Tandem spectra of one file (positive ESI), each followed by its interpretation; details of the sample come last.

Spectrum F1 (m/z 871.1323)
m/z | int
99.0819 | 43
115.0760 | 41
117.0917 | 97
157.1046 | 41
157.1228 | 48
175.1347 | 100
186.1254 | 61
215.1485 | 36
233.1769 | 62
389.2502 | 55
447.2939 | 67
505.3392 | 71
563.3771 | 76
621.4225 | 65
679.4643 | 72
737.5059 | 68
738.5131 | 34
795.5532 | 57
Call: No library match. Formula: undetermined. Low-mass fragments fit 157.1228 C9H17O2+, 117.0917 C6H13O2+, 115.0760 C6H11O2+. Observed at 10.2 min.

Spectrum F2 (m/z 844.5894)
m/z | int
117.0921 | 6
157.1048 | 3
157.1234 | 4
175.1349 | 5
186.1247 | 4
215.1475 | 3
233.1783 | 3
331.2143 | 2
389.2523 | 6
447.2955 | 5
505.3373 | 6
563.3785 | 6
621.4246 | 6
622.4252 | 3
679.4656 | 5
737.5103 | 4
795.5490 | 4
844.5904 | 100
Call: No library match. Formula: undetermined. Low-mass fragments fit 157.1234 C9H17O2+. Observed at 10.0 min.

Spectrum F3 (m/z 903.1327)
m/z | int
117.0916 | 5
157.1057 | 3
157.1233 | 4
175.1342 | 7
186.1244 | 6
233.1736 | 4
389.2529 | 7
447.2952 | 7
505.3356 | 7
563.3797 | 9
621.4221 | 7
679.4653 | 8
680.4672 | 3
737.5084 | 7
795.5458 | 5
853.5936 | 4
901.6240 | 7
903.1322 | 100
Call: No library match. Formula: undetermined. Low-mass fragments fit 157.1233 C9H17O2+, 117.0916 C6H13O2+. Observed at 10.5 min.

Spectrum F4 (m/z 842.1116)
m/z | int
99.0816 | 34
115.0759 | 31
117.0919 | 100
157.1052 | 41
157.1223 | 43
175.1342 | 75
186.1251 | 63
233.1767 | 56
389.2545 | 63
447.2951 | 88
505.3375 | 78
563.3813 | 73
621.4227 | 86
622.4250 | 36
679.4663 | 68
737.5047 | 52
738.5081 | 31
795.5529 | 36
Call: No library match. Formula: undetermined. Low-mass fragments fit 117.0919 C6H13O2+, 115.0759 C6H11O2+. Observed at 10.1 min.

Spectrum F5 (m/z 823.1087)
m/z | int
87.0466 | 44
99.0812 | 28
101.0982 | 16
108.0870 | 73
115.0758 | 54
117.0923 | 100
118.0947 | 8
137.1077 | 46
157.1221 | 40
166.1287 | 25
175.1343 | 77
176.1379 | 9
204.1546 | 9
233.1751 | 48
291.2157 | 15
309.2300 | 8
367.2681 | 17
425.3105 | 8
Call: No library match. Formula: undetermined. Low-mass fragments fit 137.1077 C8H13N2+, 115.0758 C6H11O2+, 99.0812 C6H11O+. Observed at 10.1 min.

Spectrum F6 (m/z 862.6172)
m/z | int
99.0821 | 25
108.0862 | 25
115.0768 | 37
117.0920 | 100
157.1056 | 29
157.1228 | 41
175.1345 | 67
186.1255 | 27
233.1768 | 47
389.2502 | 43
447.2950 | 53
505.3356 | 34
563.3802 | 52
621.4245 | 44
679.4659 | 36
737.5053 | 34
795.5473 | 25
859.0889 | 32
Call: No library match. Formula: undetermined. Low-mass fragments fit 157.1228 C9H17O2+, 117.0920 C6H13O2+. Observed at 10.3 min.

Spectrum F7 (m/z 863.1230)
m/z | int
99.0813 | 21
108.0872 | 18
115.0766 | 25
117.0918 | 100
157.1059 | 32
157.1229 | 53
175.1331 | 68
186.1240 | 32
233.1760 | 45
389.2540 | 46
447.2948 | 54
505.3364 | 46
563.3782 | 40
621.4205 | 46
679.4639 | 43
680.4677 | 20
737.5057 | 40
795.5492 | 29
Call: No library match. Formula: undetermined. Low-mass fragments fit 157.1229 C9H17O2+, 117.0918 C6H13O2+, 99.0813 C6H11O+. Observed at 10.3 min.

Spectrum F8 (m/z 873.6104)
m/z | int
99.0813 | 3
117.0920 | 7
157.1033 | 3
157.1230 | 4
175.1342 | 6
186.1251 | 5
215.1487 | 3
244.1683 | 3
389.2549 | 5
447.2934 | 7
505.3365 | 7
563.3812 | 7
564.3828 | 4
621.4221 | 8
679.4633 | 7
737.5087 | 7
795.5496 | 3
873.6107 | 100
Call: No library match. Formula: undetermined. Low-mass fragments fit 157.1230 C9H17O2+, 117.0920 C6H13O2+, 99.0813 C6H11O+. Observed at 10.2 min.

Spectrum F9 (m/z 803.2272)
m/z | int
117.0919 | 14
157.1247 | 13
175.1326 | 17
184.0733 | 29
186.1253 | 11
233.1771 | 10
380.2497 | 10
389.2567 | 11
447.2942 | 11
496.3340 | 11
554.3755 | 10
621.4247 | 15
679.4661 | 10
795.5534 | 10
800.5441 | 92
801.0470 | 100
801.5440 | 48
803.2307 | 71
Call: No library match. Formula: undetermined. Low-mass fragments fit 117.0919 C6H13O2+. Observed at 10.0 min.

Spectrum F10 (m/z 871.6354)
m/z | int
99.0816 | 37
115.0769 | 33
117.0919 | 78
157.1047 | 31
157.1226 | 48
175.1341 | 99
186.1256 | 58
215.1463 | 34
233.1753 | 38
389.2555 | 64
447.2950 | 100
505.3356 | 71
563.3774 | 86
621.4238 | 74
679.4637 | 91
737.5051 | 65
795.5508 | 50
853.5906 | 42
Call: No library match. Formula: undetermined. Low-mass fragments fit 157.1226 C9H17O2+, 117.0919 C6H13O2+. Observed at 10.3 min.

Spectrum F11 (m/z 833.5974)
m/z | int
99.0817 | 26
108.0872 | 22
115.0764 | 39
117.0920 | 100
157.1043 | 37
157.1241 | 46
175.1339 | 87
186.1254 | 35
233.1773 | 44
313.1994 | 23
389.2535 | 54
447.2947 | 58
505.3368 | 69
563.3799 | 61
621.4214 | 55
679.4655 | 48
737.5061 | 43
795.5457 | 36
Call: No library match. Formula: undetermined. Low-mass fragments fit 117.0920 C6H13O2+, 115.0764 C6H11O2+. Observed at 10.1 min.

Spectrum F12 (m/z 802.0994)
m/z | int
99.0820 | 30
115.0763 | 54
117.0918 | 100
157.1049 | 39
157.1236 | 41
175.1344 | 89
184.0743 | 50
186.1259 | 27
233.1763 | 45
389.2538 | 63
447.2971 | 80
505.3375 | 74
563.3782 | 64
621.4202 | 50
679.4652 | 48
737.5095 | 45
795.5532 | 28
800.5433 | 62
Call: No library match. Formula: undetermined. Low-mass fragments fit 117.0918 C6H13O2+, 115.0763 C6H11O2+. Observed at 9.9 min.

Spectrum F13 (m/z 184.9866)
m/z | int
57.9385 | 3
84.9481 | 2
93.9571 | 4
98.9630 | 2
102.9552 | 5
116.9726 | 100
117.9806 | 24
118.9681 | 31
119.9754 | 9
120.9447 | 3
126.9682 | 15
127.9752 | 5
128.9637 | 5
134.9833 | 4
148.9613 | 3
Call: Likely inorganic or metal-containing ion. Confidence 0.80. Observed at 10.4 min.

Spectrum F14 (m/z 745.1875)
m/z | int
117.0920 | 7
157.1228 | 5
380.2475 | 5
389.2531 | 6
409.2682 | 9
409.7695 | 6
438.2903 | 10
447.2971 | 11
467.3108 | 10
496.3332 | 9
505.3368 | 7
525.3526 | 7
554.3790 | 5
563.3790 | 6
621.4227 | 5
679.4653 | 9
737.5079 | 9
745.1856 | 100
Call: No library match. Formula: undetermined. Low-mass fragments fit 157.1228 C9H17O2+, 117.0920 C6H13O2+. Observed at 10.2 min.

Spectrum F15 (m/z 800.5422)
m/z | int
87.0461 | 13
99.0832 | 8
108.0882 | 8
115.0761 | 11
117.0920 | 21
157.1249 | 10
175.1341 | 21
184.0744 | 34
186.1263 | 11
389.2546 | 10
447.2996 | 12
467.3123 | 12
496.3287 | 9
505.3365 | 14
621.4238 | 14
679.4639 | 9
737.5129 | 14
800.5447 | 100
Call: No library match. Formula: undetermined. Low-mass fragments fit 117.0920 C6H13O2+, 115.0761 C6H11O2+. Observed at 10.0 min.

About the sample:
Sample origin: Homo sapiens
Acquired on: maXis
Preparation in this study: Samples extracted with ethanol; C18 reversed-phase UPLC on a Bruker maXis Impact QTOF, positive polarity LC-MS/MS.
Material: oral cavity swab
Clinical group: healthy late preterm infant
Method: C18 RP-UPLC maXis Impact positive mode
